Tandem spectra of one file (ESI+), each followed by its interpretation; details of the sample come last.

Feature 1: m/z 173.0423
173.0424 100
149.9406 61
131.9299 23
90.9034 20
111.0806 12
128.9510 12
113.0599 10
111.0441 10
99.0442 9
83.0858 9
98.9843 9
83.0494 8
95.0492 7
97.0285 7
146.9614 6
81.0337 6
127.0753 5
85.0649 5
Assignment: No confident formula. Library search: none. It comes off at 39 s.

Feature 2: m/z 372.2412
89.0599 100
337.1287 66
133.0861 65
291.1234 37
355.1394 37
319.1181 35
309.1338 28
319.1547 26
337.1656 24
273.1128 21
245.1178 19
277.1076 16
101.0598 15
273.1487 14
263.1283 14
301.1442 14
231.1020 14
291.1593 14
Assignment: Low-mass fragments fit 133.0861 C6H13O3+, 101.0598 C5H9O2+, 89.0599 C4H9O2+. Often a marker: 133.0861 (polyethylene glycol unit), 89.0599 (polyethylene glycol unit); isomers are possible. No confident formula. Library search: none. It comes off at 280 s.

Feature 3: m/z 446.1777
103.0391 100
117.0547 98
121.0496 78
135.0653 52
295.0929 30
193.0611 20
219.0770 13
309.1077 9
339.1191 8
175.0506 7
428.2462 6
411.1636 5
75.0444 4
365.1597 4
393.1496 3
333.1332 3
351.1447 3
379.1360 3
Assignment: Tentative formulas, best first: C18H28N3O10+ (score 0.87, explains 95%). If C18H28N3O10+: assigned ions: 339.1191 C15H19N2O7+, 309.1077 C14H17N2O6+, 295.0929 C13H15N2O6+, 219.0770 C11H11N2O3+, 193.0611 C9H9N2O3+, 175.0506 C9H7N2O2+, 135.0653 C5H11O4+, 121.0496 C4H9O4+, 117.0547 C5H9O3+, 103.0391 C4H7O3+, 75.0444 C3H7O2+. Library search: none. It comes off at 362 s.

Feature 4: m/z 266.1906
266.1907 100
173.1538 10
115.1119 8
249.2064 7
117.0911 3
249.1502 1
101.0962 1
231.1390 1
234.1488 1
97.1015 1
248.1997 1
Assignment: Low-mass fragments fit 173.1538 C10H21O2+, 117.0911 C6H13O2+, 115.1119 C7H15O+, 101.0962 C6H13O+. No confident formula. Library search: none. It comes off at 496 s.

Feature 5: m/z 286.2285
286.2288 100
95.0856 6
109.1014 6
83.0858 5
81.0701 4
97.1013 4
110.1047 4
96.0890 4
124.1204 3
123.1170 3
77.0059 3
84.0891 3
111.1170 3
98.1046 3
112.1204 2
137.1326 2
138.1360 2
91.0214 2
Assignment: Low-mass fragments fit 137.1326 C10H17+, 123.1170 C9H15+, 111.1170 C8H15+, 109.1014 C8H13+, 97.1013 C7H13+, 95.0856 C7H11+, 83.0858 C6H11+, 81.0701 C6H9+. No confident formula. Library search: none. It comes off at 640 s.

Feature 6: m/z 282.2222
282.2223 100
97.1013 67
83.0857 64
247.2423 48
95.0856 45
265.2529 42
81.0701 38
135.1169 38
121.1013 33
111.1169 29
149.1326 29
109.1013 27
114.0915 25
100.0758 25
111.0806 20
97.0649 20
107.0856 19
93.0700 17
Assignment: Ion formula probably C20H28N+. The call may need more than this one scan. It comes off at 678 s.
Peaks: 81.0701 C6H9+; 83.0857 C6H11+; 93.0700 C7H9+; 95.0856 C7H11+; 97.1013 C7H13+; 107.0856 C8H11+; 109.1013 C8H13+; 111.1169 C8H15+; 121.1013 C9H13+; 135.1169 C10H15+; 149.1326 C11H17+; 282.2223 precursor

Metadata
Source given for the study: environmental samples
MS platform: Q Exactive
Study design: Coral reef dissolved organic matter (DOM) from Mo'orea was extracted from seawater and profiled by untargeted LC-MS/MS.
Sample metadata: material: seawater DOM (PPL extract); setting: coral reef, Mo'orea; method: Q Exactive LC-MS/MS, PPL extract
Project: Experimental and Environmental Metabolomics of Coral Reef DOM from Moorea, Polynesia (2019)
